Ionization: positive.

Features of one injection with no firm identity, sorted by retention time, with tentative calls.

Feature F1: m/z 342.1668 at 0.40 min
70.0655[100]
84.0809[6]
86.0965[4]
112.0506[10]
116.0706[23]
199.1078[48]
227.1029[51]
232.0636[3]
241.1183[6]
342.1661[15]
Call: [M+H]+ of C15H23N3O6; probably Pro-Glu-Pro, O=C(O)CCC(NC(=O)C1CCCN1)C(=O)N1CCCC1C(=O)O or a near isomer.
Ranked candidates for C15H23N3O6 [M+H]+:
  73% Pro-Glu-Pro, O=C(O)CCC(NC(=O)C1CCCN1)C(=O)N1CCCC1C(=O)O
  27% none of these

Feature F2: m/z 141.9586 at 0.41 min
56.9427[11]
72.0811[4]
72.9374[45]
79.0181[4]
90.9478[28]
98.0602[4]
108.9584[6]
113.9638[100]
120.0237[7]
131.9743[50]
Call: Likely inorganic or metal-containing ion.

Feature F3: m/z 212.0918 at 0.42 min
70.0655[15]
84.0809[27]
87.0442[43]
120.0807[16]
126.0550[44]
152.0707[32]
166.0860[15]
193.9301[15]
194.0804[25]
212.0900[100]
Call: Mass differences fit H2O to 194.0804, CH2O2 to 166.0860, C2H4O2 to 152.0707. Low-mass fragments fit 152.0707 C8H10NO2+, 126.0550 C6H8NO2+, 120.0807 C8H10N+, 87.0442 C4H7O2+, 84.0809 C5H10N+, 70.0655 C4H8N+. Candidate ion formulas, none certain: C10H14NO4+ (62% of fragment height). The first would be C10H13NO4 as [M+H]+. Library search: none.

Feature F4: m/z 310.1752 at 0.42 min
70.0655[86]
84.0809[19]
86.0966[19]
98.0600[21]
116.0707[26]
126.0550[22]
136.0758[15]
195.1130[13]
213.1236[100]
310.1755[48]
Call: Fragment formulas: 213.1236 C10H17N2O3+, 126.0550 C6H8NO2+, 116.0707 C5H10NO2+, 98.0600 C5H8NO+, 84.0809 C5H10N+, 70.0655 C4H8N+. [M+H]+ of C15H23N3O4; probably Pro-Pro-Pro, O=C(O)C1CCCN1C(=O)C1CCCN1C(=O)C1CCCN1 or a near isomer. Class: Polypeptides.
Ranked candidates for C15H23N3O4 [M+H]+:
  75% Pro-Pro-Pro, O=C(O)C1CCCN1C(=O)C1CCCN1C(=O)C1CCCN1
  25% none of these

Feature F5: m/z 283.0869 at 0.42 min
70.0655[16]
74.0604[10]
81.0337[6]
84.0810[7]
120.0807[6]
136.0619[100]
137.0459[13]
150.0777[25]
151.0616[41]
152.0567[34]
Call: Low-mass fragments fit 151.0616 C6H7N4O+, 137.0459 C5H5N4O+, 120.0807 C8H10N+, 84.0810 C5H10N+, 81.0337 C5H5O+, 74.0604 C3H8NO+, 70.0655 C4H8N+. No confident formula. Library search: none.

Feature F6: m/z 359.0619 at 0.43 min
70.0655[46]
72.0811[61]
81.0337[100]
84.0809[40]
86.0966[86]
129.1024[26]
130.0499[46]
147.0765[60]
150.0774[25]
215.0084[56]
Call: Peaks explained: 147.0765 C5H11N2O3+, 130.0499 C5H8NO3+, 86.0966 C5H12N+, 81.0337 C5H5O+, 72.0811 C4H10N+, 70.0655 C4H8N+. [M+Na]+ of C11H17N2O8P; a weak lead is COP(=O)(O)OCC1OC(n2cc(C)c(=O)[nH]c2=O)CC1O or something close to it.
Ranked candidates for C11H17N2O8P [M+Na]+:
  20% COP(=O)(O)OCC1OC(n2cc(C)c(=O)[nH]c2=O)CC1O
  8% Cc1cn(C2CC(O)C(COCP(=O)(O)O)O2)c(=O)[nH]c1=O
  4% Cc1cn(C2CC(O)C(C)(OCP(=O)(O)O)O2)c(=O)[nH]c1=O
  68% none of these

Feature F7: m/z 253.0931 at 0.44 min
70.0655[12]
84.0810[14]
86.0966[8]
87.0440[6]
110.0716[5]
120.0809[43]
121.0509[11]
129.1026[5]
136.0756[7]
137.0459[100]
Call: Mass differences fit C5H8O4 to 121.0509. [M+H]+ of C10H12N4O4; a weak lead is Deoxyinosine, O=c1[nH]cnc2c1ncn2C1CC(O)C(CO)O1 or something close to it.
Ranked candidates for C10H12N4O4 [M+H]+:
  12% Deoxyinosine, O=c1[nH]cnc2c1ncn2C1CC(O)C(CO)O1
  88% none of these

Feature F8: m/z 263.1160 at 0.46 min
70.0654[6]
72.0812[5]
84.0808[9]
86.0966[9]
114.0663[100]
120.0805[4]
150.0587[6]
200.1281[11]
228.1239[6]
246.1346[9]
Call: [M+H]+ of C9H18N4O3S; probably CSCCC(NC(=O)CN(C)C(=N)N)C(=O)O or a near isomer.
Ranked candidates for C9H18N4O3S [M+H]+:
  74% CSCCC(NC(=O)CN(C)C(=N)N)C(=O)O
  26% none of these

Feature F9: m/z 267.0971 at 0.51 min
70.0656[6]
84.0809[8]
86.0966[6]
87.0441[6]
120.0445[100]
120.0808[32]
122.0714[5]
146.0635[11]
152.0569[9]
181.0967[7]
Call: [M+H]+ of C12H14N2O5, probably Aminobenzoyl-glutamate, Nc1ccc(C(=O)NC(CCC(=O)O)C(=O)O)cc1. Class: Carboxylic acids and derivatives.
Ranked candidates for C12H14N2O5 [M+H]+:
  76% Aminobenzoyl-glutamate, Nc1ccc(C(=O)NC(CCC(=O)O)C(=O)O)cc1
  24% none of these

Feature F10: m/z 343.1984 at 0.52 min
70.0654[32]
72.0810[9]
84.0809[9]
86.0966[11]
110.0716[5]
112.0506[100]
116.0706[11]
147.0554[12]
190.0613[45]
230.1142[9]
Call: Likely formula C15H26N4O5 ([M+H]+, ion C15H27N4O5+). A better scan would help confirm this.
Ranked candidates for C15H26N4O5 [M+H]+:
  4% Leu-Asn-Pro, CC(C)CC(N)C(=O)NC(CC(N)=O)C(=O)N1CCCC1C(=O)O
  3% Gln-Val-Pro, CC(C)C(NC(=O)C(N)CCC(N)=O)C(=O)N1CCCC1C(=O)O
  3% Asn-Ile-Pro, CCC(C)C(NC(=O)C(N)CC(N)=O)C(=O)N1CCCC1C(=O)O
  90% none of these

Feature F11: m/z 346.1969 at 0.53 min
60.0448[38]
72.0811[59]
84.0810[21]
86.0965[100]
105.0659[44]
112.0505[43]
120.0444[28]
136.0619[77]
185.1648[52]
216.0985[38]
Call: Likely formula C15H27N3O6 ([M+H]+, ion C15H28N3O6+). A better scan would help confirm this.
Ranked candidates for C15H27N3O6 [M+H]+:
  10% Val-Leu-Asp, CC(C)CC(NC(=O)C(N)C(C)C)C(=O)NC(CC(=O)O)C(=O)O
  5% Val-Ile-Asp, CCC(C)C(NC(=O)C(N)C(C)C)C(=O)NC(CC(=O)O)C(=O)O
  3% Leu-Val-Asp, CC(C)CC(N)C(=O)NC(C(=O)NC(CC(=O)O)C(=O)O)C(C)C
  82% none of these

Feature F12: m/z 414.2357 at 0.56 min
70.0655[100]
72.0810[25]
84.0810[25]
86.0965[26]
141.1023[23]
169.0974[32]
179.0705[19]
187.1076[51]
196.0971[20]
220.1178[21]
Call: Likely formula C18H31N5O6 ([M+H]+, ion C18H32N5O6+).

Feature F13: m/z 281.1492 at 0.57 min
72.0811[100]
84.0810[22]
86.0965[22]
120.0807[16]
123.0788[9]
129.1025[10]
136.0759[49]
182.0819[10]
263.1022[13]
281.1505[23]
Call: [M+H]+ of C14H20N2O4; probably Val-Tyr, CC(C)C(N)C(=O)NC(Cc1ccc(O)cc1)C(=O)O or a near isomer. Class: Carboxylic acids and derivatives.
Ranked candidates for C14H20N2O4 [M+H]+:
  72% Val-Tyr, CC(C)C(N)C(=O)NC(Cc1ccc(O)cc1)C(=O)O
  28% none of these

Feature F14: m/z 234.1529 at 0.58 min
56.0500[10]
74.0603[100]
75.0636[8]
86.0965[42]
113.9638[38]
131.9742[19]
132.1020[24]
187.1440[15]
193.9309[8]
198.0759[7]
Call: [M+H]+ of C10H20N2O4; a weak lead is Ile-Thr, CCC(C)C(N)C(=O)NC(C(=O)O)C(C)O or something close to it. Class: Carboxylic acids and derivatives. The selected precursor is its M+1 isotope peak.

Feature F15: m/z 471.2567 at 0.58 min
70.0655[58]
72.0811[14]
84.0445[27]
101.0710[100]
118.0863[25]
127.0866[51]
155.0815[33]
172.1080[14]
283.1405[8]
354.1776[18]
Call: Likely formula C20H34N6O7 ([M+H]+, ion C20H35N6O7+).
Ranked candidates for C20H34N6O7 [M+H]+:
  12% CC(NC(=O)C(CCC(N)=O)NC(=O)C1CCCN1C(=O)CN)C(=O)NC(C(=O)O)C(C)C (in silico)
  88% none of these

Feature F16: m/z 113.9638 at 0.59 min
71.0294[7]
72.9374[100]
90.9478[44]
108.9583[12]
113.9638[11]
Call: Likely iron adduct ion: FeC2H4NO+.

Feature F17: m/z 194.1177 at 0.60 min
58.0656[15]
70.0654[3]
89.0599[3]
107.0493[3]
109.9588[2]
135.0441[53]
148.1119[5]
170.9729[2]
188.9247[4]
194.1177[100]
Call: Mass differences fit C3H9N to 135.0441. [M]+ of C11H16NO2; best candidate, uncertain: (4-carboxyphenyl)methyl-trimethylazanium, C[N+](C)(C)Cc1ccc(C(=O)O)cc1.
Ranked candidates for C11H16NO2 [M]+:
  55% (4-carboxyphenyl)methyl-trimethylazanium, C[N+](C)(C)Cc1ccc(C(=O)O)cc1
  6% (3-carboxyphenyl)methyl-trimethylazanium, C[N+](C)(C)Cc1cccc(C(=O)O)c1
  39% none of these

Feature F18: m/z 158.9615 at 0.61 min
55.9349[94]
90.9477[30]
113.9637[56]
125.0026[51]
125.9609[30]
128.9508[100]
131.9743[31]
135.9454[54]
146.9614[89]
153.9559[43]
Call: Likely inorganic or metal-containing ion.

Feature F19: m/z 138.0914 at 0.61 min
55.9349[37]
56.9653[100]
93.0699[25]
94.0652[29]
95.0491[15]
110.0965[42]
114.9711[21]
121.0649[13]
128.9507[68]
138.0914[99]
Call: Mass differences fit NH3 to 121.0649, CO to 110.0965, CH3NO to 93.0699. Main product ions: 110.0965 C7H12N+, 95.0491 C6H7O+, 94.0652 C6H8N+, 93.0699 C7H9+. Tentative composition C8H12NO+.

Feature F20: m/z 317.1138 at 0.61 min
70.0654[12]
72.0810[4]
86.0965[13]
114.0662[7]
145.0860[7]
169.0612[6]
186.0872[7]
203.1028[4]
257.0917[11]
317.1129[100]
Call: Mass differences fit C2H4O2 to 257.0917. Tentative composition C11H22N2NaO5S+. This ion alone may not settle the call.

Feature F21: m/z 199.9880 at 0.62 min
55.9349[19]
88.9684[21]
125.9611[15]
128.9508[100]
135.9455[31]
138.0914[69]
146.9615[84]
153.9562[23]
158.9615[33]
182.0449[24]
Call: Likely inorganic or metal-containing ion.

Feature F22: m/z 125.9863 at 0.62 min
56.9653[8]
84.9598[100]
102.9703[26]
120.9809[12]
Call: Likely calcium adduct ion: CaC3H4NO2+.

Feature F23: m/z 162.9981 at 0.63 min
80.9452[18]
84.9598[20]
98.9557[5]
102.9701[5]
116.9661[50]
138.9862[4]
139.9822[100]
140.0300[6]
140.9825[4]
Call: Likely inorganic or metal-containing ion.

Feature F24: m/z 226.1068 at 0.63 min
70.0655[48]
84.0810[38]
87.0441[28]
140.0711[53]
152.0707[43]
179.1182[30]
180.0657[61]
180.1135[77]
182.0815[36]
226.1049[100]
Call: Mass differences fit C2H6O to 180.0657. Low-mass fragments fit 152.0707 C8H10NO2+, 140.0711 C7H10NO2+, 87.0441 C4H7O2+, 84.0810 C5H10N+, 70.0655 C4H8N+. No confident formula. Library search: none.

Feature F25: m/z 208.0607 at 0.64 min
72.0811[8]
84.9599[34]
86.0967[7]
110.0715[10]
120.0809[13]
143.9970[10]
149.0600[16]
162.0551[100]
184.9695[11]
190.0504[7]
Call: Likely calcium adduct ion: CaC4H14N3O4+.

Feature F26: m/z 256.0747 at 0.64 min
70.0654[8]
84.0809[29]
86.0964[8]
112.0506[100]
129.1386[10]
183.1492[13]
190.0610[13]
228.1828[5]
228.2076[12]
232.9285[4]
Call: Candidate ion formulas, none certain: C10H14N3O3S+ (58% of fragment height). Assuming C10H14N3O3S+: main product ions: 190.0610 C9H8N3O2+, 112.0506 C4H6N3O+, 84.0809 C5H10N+. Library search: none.

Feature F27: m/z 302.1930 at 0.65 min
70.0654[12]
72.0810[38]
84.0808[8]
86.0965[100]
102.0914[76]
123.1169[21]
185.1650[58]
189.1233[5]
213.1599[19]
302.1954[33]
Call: Low-mass fragments fit 123.1169 C9H15+, 102.0914 C5H12NO+, 86.0965 C5H12N+, 84.0808 C5H10N+, 72.0810 C4H10N+, 70.0654 C4H8N+. No confident formula. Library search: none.

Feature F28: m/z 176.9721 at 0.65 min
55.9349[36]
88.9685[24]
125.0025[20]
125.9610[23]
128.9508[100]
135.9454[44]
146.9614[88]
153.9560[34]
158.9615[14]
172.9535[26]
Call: Likely inorganic or metal-containing ion.

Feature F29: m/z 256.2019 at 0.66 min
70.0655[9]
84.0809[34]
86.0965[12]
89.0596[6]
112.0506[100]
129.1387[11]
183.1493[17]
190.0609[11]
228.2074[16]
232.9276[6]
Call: Mass differences fit CO to 228.2074. Tentative composition C13H26N3O2+. A better scan would help confirm this.

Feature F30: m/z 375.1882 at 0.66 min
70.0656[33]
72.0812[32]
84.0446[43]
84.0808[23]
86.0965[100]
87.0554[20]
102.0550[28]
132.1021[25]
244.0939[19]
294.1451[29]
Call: Fragments: 86.0965 C5H12N+, 84.0446 C4H6NO+. [M+H]+ of C15H26N4O7; a weak lead is Glu-Asn-Ile, CCC(C)C(NC(=O)C(CC(N)=O)NC(=O)C(N)CCC(=O)O)C(=O)O or something close to it.
